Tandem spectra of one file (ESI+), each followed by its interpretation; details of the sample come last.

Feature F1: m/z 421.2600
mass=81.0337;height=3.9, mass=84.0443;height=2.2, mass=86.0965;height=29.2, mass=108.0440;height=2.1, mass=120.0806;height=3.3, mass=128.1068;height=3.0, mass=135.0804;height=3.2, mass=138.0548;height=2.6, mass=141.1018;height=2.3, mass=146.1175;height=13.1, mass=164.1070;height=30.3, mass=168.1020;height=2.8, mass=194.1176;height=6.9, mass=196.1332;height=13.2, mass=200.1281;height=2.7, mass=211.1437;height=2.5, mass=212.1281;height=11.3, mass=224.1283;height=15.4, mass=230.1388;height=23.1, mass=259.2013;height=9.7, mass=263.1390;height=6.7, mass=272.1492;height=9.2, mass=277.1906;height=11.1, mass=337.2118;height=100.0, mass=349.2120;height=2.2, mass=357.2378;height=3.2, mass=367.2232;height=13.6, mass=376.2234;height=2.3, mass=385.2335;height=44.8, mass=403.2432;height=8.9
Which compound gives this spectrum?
Fragments with one fitting formula: 164.1070 C10H14NO+, 86.0965 C5H12N+. Commonly read as 86.0965 (leucine or isoleucine immonium), though other structures fit. RT = 157 s

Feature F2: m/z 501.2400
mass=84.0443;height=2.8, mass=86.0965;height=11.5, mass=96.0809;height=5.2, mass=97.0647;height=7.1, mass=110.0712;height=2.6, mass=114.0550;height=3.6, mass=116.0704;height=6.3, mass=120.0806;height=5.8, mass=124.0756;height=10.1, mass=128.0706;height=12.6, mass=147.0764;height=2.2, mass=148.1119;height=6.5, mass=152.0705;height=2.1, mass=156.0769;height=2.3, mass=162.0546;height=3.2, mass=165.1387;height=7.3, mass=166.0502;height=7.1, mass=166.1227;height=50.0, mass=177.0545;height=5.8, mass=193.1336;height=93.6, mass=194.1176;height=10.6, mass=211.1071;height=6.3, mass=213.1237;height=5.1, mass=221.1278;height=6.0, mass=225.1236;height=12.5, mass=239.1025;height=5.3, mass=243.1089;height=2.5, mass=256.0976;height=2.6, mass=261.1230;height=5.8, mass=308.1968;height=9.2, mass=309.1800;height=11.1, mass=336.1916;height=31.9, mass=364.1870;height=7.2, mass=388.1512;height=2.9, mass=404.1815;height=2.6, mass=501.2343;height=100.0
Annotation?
Fragments with one fitting formula: 166.1227 C10H16NO+, 165.1387 C10H17N2+, 128.0706 C6H10NO2+, 124.0756 C7H10NO+, 86.0965 C5H12N+. Ranked ion formulas (unconfirmed): C18H37N4O12+, score 0.27. RT = 157 s

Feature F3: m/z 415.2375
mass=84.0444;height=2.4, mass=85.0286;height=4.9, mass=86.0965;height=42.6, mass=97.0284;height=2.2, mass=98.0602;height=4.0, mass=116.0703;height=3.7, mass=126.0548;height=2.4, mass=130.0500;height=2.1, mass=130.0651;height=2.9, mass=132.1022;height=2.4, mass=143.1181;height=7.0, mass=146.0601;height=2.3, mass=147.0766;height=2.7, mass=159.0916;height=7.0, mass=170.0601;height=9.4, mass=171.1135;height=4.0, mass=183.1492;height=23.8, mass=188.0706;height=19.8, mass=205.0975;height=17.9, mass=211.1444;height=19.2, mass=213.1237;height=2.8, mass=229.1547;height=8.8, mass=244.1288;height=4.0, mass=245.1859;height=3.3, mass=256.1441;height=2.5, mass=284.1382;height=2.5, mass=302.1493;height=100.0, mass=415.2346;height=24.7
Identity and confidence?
Fragments with one fitting formula: 159.0916 C10H11N2+, 143.1181 C7H15N2O+, 86.0965 C5H12N+. Commonly read as 86.0965 (leucine or isoleucine immonium), though other structures fit. RT = 163 s

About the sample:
Organism: Zea mays
MS platform: Q-Exactive
Preparation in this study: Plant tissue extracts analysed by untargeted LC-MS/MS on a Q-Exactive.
Sample: time: time point T3; treatment: uninoculated control; material: seed
Title: Corn Time Laps II
Accession: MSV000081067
